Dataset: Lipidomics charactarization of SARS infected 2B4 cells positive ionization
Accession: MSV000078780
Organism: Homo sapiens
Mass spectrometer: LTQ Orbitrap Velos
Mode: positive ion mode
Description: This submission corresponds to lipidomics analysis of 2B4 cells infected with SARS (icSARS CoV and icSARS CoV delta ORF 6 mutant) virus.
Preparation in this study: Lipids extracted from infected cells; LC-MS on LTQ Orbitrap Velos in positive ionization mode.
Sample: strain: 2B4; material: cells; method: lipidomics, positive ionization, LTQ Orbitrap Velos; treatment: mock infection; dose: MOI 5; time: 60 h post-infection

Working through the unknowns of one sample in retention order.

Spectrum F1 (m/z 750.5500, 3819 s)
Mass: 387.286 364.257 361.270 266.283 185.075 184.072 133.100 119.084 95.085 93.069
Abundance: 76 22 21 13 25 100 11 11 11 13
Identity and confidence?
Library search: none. Formula: undetermined. By mass alone: 133.100 C10H13+, 119.084 C9H11+, 95.085 C7H11+, 93.069 C7H9+.

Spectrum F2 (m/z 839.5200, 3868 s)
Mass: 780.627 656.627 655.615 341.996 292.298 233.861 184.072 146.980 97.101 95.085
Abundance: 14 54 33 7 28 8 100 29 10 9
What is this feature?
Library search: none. Formula: undetermined. By mass alone: 97.101 C7H13+, 95.085 C7H11+.

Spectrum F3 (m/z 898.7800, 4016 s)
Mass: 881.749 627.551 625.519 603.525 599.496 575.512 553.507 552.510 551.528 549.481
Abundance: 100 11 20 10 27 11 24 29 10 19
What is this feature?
The ion is C57H104NO6+.
